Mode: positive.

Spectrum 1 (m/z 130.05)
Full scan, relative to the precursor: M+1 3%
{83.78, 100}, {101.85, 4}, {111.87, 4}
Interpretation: Best ion formula, uncertain: C5H8NO3+. This spectrum alone may not be enough to confirm it. It comes off at 52.3 min. CE 35.

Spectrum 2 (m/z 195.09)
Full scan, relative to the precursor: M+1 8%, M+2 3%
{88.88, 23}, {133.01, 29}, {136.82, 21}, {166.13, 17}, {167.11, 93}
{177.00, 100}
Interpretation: Best ion formula, uncertain: C8H11N4O2+. This spectrum alone may not be enough to confirm it. It comes off at 8.6 min. CE 35.

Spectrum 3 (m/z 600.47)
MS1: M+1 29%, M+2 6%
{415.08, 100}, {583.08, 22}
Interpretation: Best ion formula, uncertain: C30H66NO10+. This spectrum alone may not be enough to confirm it. It comes off at 52.9 min. CE 35.

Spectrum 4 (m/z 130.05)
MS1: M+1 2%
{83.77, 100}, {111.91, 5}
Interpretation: Best ion formula, uncertain: C5H8NO3+. This spectrum alone may not be enough to confirm it. It comes off at 28.5 min. CE 35.

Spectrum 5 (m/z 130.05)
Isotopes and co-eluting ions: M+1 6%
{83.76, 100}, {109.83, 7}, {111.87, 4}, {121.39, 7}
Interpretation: Best ion formula, uncertain: C5H8NO3+. This spectrum alone may not be enough to confirm it. It comes off at 62.4 min. CE 35.

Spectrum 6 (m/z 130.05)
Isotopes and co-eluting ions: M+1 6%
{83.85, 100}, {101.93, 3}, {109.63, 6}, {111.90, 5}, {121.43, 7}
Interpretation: Best ion formula, uncertain: C5H8NO3+. This spectrum alone may not be enough to confirm it. It comes off at 31.8 min. CE 35.

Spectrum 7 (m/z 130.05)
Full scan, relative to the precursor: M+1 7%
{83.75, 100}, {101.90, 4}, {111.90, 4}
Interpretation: Best ion formula, uncertain: C5H8NO3+. This spectrum alone may not be enough to confirm it. It comes off at 26.7 min. CE 35.

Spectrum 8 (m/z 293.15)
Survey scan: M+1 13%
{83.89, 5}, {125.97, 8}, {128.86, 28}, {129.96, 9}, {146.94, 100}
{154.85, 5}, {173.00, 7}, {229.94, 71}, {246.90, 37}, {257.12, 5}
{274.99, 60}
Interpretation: Best ion formula, uncertain: C15H21N2O4+. This spectrum alone may not be enough to confirm it. It comes off at 9.0 min. CE 35.

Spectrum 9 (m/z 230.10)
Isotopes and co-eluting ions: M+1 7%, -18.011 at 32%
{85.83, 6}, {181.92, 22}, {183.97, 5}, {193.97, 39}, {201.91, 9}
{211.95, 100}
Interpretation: Best ion formula, uncertain: C10H16NO5+. This spectrum alone may not be enough to confirm it. It comes off at 48.3 min. CE 35.

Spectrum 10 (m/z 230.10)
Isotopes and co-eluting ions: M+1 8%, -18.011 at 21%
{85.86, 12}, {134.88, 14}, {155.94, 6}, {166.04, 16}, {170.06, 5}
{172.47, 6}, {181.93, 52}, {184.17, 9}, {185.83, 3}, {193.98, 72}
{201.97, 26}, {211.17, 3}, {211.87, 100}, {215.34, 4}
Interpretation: Best ion formula, uncertain: C10H16NO5+. This spectrum alone may not be enough to confirm it. It comes off at 60.7 min. CE 35.

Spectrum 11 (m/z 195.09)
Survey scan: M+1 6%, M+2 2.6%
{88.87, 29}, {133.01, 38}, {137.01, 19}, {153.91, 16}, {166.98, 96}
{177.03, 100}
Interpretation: Best ion formula, uncertain: C8H11N4O2+. This spectrum alone may not be enough to confirm it. It comes off at 11.7 min. CE 35.

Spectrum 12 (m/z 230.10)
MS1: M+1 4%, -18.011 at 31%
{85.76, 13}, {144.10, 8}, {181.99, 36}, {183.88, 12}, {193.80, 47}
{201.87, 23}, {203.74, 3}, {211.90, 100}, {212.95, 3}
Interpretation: Best ion formula, uncertain: C10H16NO5+. This spectrum alone may not be enough to confirm it. It comes off at 46.8 min. CE 35.

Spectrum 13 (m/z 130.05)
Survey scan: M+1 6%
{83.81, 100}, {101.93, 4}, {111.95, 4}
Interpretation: Best ion formula, uncertain: C5H8NO3+. This spectrum alone may not be enough to confirm it. It comes off at 33.5 min. CE 35.

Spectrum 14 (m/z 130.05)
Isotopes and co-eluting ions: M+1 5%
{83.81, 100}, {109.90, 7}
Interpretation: Best ion formula, uncertain: C5H8NO3+. This spectrum alone may not be enough to confirm it. It comes off at 58.3 min. CE 35.

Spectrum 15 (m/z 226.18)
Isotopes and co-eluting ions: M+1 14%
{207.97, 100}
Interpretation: Best ion formula, uncertain: C13H24NO2+. This spectrum alone may not be enough to confirm it. It comes off at 29.7 min. CE 35.

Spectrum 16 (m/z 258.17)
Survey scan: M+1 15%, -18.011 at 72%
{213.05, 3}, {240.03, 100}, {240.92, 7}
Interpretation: Best ion formula, uncertain: C13H24NO4+. This spectrum alone may not be enough to confirm it. It comes off at 13.5 min. CE 35.

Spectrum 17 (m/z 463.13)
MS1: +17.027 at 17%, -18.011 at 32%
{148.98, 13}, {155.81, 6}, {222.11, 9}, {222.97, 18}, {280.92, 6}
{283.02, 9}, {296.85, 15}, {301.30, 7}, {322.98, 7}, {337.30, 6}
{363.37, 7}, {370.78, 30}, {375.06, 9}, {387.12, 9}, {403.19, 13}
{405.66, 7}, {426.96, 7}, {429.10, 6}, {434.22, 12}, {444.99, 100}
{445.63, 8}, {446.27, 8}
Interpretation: Best ion formula, uncertain: C23H22F3N2O3S+. This spectrum alone may not be enough to confirm it. It comes off at 58.6 min. CE 35.

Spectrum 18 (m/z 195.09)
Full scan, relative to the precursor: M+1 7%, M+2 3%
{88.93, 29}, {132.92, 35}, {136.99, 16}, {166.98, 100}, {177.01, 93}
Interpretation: Best ion formula, uncertain: C8H11N4O2+. This spectrum alone may not be enough to confirm it. It comes off at 7.5 min. CE 35.

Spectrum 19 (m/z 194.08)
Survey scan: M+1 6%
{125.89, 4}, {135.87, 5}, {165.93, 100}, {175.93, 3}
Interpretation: Best ion formula, uncertain: C10H12NO3+. This spectrum alone may not be enough to confirm it. It comes off at 52.4 min. CE 35.

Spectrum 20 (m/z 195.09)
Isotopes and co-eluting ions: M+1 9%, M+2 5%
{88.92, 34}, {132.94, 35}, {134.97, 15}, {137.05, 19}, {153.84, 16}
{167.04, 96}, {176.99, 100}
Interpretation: Best ion formula, uncertain: C8H11N4O2+. This spectrum alone may not be enough to confirm it. It comes off at 13.5 min. CE 35.

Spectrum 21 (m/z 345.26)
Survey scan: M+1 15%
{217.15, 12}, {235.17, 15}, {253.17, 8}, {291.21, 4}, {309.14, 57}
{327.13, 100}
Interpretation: Best ion formula, uncertain: C19H37O5+. This spectrum alone may not be enough to confirm it. It comes off at 29.2 min. CE 35.

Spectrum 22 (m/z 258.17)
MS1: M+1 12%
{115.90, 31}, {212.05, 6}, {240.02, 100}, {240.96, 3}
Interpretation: Best ion formula, uncertain: C13H24NO4+. This spectrum alone may not be enough to confirm it. It comes off at 15.0 min. CE 35.

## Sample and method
Study organism: Solanum lycopersicum
Instrument: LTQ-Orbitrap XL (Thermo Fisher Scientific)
Sample: dev stage: stage 1 fruit; organism: Solanum lycopersicum; tissue: fruit; isolate: KTP001
Data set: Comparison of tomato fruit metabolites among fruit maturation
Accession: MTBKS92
